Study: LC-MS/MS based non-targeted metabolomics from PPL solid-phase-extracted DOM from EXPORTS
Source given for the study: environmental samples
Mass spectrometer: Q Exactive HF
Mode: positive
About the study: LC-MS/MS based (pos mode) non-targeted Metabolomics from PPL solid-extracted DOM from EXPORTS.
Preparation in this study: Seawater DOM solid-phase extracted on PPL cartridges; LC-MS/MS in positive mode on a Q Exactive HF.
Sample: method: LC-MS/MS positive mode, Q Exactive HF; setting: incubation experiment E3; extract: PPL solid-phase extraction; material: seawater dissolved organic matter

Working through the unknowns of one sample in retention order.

Scan(Spectrum="F1", RtS=466, PrecursorCharge="1+", PrecursorMz=537.2676, mz=[57.0705,74.0971,75.1002,78.0646,126.0289,185.0427,479.2625,519.2575,537.2673], intensity=[3,16,3,2,2,2,12,5,100], ion=["C4H9+","","","","","C6H10NaO5+","C24H40NaO8+ (C2H2O2 lost)","C26H40NaO9+ (H2O lost)","precursor"])
Call: Ion C26H42NaO10+, likely [M+Na]+ of C26H42O10; structure open. This ion alone may not settle the call.

Scan(Spectrum="F2", RtS=467, PrecursorCharge="1+", PrecursorMz=532.3121, mz=[57.0706,59.0497,74.0970,87.0446,89.0606,97.1017,103.0395,131.0705,135.0812,143.1073,149.0951,161.0957,173.9812,245.1539,265.9610,281.7926,289.1801,303.1057,451.2635,505.3629], intensity=[11,4,100,7,4,8,25,5,4,8,3,9,3,5,3,4,9,3,7,3], ion=["C4H9+","C3H7O+","","C4H7O2+","C4H9O2+","C7H13+","C4H7O3+","C6H11O3+","","C8H15O2+","","C11H13O+","","C16H21O2+","","","C18H25O3+","","",""])
Call: Tentative composition C26H46NO10+.

Scan(Spectrum="F3", RtS=468, PrecursorCharge="1+", PrecursorMz=464.3009, mz=[57.0706,74.0971,119.0855,121.9873,147.9702,204.9669,370.8814], intensity=[11,100,2,3,3,2,2], ion=["C4H9+","C4H12N+","","","","",""])
Call: Tentative composition C26H42NO6+.

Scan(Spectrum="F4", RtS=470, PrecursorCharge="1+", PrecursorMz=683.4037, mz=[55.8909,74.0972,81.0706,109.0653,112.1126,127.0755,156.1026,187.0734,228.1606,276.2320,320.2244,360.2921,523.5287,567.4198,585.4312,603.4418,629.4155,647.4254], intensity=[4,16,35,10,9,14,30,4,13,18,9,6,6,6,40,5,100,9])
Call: Fragments with one fitting formula: 156.1026 C8H14NO2+, 127.0755 C7H11O2+, 112.1126 C7H14N+, 109.0653 C7H9O+, 81.0706 C6H9+, 74.0972 C4H12N+. No formula scored well. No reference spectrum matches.

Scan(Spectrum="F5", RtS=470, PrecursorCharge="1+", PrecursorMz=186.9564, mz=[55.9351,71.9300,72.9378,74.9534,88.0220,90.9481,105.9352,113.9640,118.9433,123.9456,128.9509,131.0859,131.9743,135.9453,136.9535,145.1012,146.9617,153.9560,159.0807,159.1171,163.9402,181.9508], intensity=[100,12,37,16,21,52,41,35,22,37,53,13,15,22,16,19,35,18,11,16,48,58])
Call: Reads as inorganic or metal-containing ion.

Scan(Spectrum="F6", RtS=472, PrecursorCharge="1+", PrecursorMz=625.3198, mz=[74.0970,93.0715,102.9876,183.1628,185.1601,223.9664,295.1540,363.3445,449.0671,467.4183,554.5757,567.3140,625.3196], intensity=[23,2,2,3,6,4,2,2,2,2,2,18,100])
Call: Composition C30H50NaO12+; not identified further. This ion alone may not settle the call.

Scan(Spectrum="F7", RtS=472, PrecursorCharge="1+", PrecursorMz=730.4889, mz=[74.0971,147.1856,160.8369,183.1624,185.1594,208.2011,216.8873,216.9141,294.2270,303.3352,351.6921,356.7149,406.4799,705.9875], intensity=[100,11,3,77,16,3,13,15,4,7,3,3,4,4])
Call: Fragments with one fitting formula: 74.0971 C4H12N+. Ranked ion formulas (unconfirmed): C42H68NO9+ 0.19. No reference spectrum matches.

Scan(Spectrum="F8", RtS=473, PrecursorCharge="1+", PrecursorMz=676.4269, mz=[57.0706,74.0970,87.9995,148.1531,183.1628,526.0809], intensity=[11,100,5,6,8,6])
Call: Fragments with one fitting formula: 74.0970 C4H12N+. Ranked ion formulas (unconfirmed): C34H62NO12+ 0.21. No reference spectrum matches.

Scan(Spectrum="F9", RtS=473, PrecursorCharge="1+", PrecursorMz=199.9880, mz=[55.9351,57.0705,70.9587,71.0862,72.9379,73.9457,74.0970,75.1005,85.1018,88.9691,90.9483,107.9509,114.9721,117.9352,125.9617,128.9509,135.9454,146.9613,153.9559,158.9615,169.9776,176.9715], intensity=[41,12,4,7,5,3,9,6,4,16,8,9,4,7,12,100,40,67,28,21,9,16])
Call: Reads as inorganic or metal-containing ion.

Scan(Spectrum="F10", RtS=475, PrecursorCharge="1+", PrecursorMz=371.2906, mz=[57.0705,69.0707,71.0860,73.0656,74.0967,81.0704,89.0599,98.0968,99.0807,100.0760,111.0450,111.1171,116.1072,128.0708,198.1490,210.1488,217.7653,225.1602,226.1439,243.1699,251.1442,311.1631], intensity=[4,10,4,4,4,8,3,32,6,5,4,9,11,8,38,5,11,3,100,18,3,3], ion=["C4H9+","C5H9+","C5H11+","C4H9O+","C4H12N+","C6H9+","","C6H12N+","C6H11O+","C5H10NO+","C6H7O2+","C8H15+","C6H14NO+","C6H10NO2+","C11H20NO2+ (C9H19NO2 lost)","C12H20NO2+ (C8H19NO2 lost)","","","C12H20NO3+ (C8H19NO lost)","","",""])
Call: Tentative composition C20H39N2O4+.

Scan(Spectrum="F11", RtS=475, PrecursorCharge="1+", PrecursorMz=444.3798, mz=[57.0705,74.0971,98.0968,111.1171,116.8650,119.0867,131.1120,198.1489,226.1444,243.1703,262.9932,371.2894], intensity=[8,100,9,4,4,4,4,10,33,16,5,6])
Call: Ranked ion formulas (unconfirmed): C24H50N3O4+ 0.70. If right, neutral C24H49N3O4, [M+H]+. Assuming C24H50N3O4+: main product ions: 243.1703 C12H23N2O3+, 226.1444 C12H20NO3+, 198.1489 C11H20NO2+, 119.0867 C9H11+, 98.0968 C6H12N+, 74.0971 C4H12N+, 57.0705 C4H9+. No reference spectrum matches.

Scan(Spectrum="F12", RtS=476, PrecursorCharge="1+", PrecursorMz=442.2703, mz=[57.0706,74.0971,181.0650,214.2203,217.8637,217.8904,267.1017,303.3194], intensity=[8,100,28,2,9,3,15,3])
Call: Ranked ion formulas (unconfirmed): C25H36N3O4+ 0.66. If right, neutral C25H35N3O4, [M+H]+. Assuming C25H36N3O4+: peaks explained: 267.1017 C17H15O3+, 181.0650 C13H9O+, 74.0971 C4H12N+, 57.0706 C4H9+. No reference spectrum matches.

Scan(Spectrum="F13", RtS=477, PrecursorCharge="1+", PrecursorMz=199.1694, mz=[55.9350,67.0549,69.0705,71.0497,74.0971,79.0547,81.0705,83.0862,85.0653,93.0705,95.0860,100.0762,107.0860,121.1015,123.1170,128.9509,135.9453,146.9614,153.9561,163.1482,171.1169,199.1695], intensity=[7,25,11,11,100,7,62,19,8,15,14,30,26,16,21,18,7,11,7,14,7,33], ion=["","C5H7+ (C7H16O2 lost)","C5H9+ (C7H14O2 lost)","C4H7O+ (C8H16O lost)","","C6H7+ (C6H16O2 lost)","C6H9+ (C6H14O2 lost)","C6H11+ (C6H12O2 lost)","C5H9O+ (C7H14O lost)","C7H9+ (C5H14O2 lost)","C7H11+ (C5H12O2 lost)","","C8H11+ (C4H12O2 lost)","C9H13+ (C3H10O2 lost)","C9H15+ (C3H8O2 lost)","","","","","C12H19+ (2 H2O lost)","","precursor"])
Call: Composition C12H23O2+; not identified further.

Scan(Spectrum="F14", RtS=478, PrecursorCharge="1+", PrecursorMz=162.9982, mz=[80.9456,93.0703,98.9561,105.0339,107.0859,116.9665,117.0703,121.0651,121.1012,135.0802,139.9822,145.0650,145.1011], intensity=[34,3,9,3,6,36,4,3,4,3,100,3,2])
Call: Reads as inorganic or metal-containing ion. This scan alone may not settle the call.

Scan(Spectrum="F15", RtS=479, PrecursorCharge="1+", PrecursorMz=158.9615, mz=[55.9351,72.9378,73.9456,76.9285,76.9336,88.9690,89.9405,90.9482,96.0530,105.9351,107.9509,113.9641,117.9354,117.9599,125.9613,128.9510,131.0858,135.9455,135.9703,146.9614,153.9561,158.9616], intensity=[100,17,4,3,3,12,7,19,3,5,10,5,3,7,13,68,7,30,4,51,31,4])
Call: Reads as inorganic or metal-containing ion.

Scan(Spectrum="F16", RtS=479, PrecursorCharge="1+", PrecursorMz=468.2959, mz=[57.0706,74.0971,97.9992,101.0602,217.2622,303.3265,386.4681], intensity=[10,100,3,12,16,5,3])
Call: Fragments with one fitting formula: 101.0602 C5H9O2+, 74.0971 C4H12N+. Ranked ion formulas (unconfirmed): C25H42NO7+ 0.40. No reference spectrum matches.

Scan(Spectrum="F17", RtS=481, PrecursorCharge="1+", PrecursorMz=345.2062, mz=[107.0860,133.0650,143.0858,145.0653,159.0806,159.1168,173.0960,185.1318,197.1323,199.1118,211.1111,211.1486,217.1226,225.1277,239.1429,267.1393,273.1484,281.1900,285.1491,299.1633,327.1958,345.2083], intensity=[12,29,12,23,41,10,13,10,8,35,10,10,22,8,26,8,13,13,38,14,100,36], ion=["C8H11+","C9H9O+","C11H11+","C10H9O+","C11H11O+ (C10H18O3 lost)","C12H15+ (C9H14O4 lost)","C12H13O+ (C9H16O3 lost)","","C15H17+ (C6H12O4 lost)","C14H15O+ (C7H14O3 lost)","","C16H19+ (C5H10O4 lost)","C14H17O2+ (C7H12O2 lost)","C16H17O+ (C5H12O3 lost)","C17H19O+ (C4H10O3 lost)","C18H19O2+ (C3H10O2 lost)","","","C18H21O3+ (C3H8O lost)","","C21H27O3+ (H2O lost)","precursor"])
Call: Ion C21H29O4+, likely [M+H]+ of C21H28O4; structure open.
Chance of each structure for C21H28O4 [M+H]+: Methyl 15-hydroxy-7-oxodehydroabietate, COC(=O)C1(C)CCCC2(C)c3ccc(C(C)(C)O)cc3C(=O)CC12, p=0.08; CC(C)c1cc2c(cc1C(=O)O)C1(C)CCCC(C)(C(=O)O)C1CC2, p=0.07; CC12CCC3c4ccc(O)cc4CCC3C1C(CCC(=O)O)CC2O, p=0.04; CCC(C)(O)c1ccc2c(c1)C(=O)CC1C(C)(C(=O)O)CCCC21C (in silico), p=0.03; none of these, p=0.78

Scan(Spectrum="F18", RtS=483, PrecursorCharge="1+", PrecursorMz=419.3157, mz=[57.0706,69.0707,71.0862,74.0971,85.1018,107.0857,121.1014,135.1174,145.8155,147.1168,149.0235,159.1168,161.0957,213.0894,217.9851,271.1345,303.3194,370.9180], intensity=[52,6,100,39,46,7,6,6,5,8,79,8,6,8,26,6,10,6], ion=["C4H9+","C5H9+","C5H11+","","C6H13+","C8H11+","C9H13+","C10H15+","","C11H15+","C8H5O3+","C12H15+","C11H13O+","","","","",""])
Call: Tentatively Diisononyl phthalate, CC(C)CCCCCCOC(=O)c1ccccc1C(=O)OCCCCCCC(C)C or a related isomer (C26H42O4, [M+H]+). Likely class: Benzene and substituted derivatives.
Chance of each structure for C26H42O4 [M+H]+: Diisononyl phthalate, CC(C)CCCCCCOC(=O)c1ccccc1C(=O)OCCCCCCC(C)C, p=0.58; Bis(3,5,5-trimethylhexyl) phthalate, CC(CCOC(=O)c1ccccc1C(=O)OCCC(C)CC(C)(C)C)CC(C)(C)C, p=0.04; none of these, p=0.38

Scan(Spectrum="F19", RtS=485, PrecursorCharge="1+", PrecursorMz=272.2585, mz=[57.0706,58.0658,68.0628,71.0862,85.1018,102.0557,104.0710,272.2584], intensity=[12,29,1,7,4,1,39,100], ion=["C4H9+","C3H8N+","","C5H11+","C6H13+ (C10H21NO2 lost)","","C4H10NO2+ (C12H24 lost)","precursor"])
Call: [M+H]+ of C16H33NO2; probably 2-(Dodecyldimethylammonio)acetate, CCCCCCCCCCCC[N+](C)(C)CC(=O)[O-] or a near isomer. Likely class: Carboxylic acids and derivatives.
Chance of each structure for C16H33NO2 [M+H]+: 2-(Dodecyldimethylammonio)acetate, CCCCCCCCCCCC[N+](C)(C)CC(=O)[O-], p=0.82; none of these, p=0.18

Scan(Spectrum="F20", RtS=486, PrecursorCharge="1+", PrecursorMz=315.1956, mz=[57.0707,81.0705,95.0860,107.0859,119.0858,121.1016,159.1165,171.1170,195.1181,197.1330,209.1327,213.1274,219.7448,241.1234,251.1802,255.1385,269.1540,269.1892,279.1768,297.1496,297.1842,315.1955], intensity=[5,6,6,6,7,5,11,6,8,6,6,6,7,5,11,6,8,6,6,6,35,100], ion=["C4H9+","C6H9+","C7H11+","C8H11+","C9H11+ (C11H16O3 lost)","C9H13+ (C11H14O3 lost)","C12H15+ (C8H12O3 lost)","C13H15+ (C7H12O3 lost)","C15H15+ (C5H12O3 lost)","C15H17+ (C5H10O3 lost)","C16H17+ (C4H10O3 lost)","C15H17O+ (C5H10O2 lost)","","C16H17O2+ (C4H10O lost)","C19H23+ (CH2O2 + H2O lost)","C17H19O2+ (C3H8O lost)","C18H21O2+ (C2H6O lost)","","","","","precursor"])
Call: Composition C20H27O3+; not identified further.

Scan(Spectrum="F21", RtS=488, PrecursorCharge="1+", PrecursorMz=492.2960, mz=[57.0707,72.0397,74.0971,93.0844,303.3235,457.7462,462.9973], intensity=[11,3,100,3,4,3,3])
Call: Fragments with one fitting formula: 74.0971 C4H12N+. Ranked ion formulas (unconfirmed): C27H42NO7+ 0.28. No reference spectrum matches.

Scan(Spectrum="F22", RtS=488, PrecursorCharge="1+", PrecursorMz=408.2747, mz=[57.0706,72.9281,74.0970,303.3363], intensity=[13,2,100,4], ion=["C4H9+","","C4H12N+",""])
Call: Composition C23H38NO5+; not identified further. This scan alone may not settle the call.
Chance of each structure for C23H34O5 [M+NH4]+: Mevastatin, CCC(C)C(=O)OC1CCC=C2C=CC(C)C(CCC3CC(O)CC(=O)O3)C21, p=0.14; none of these, p=0.86
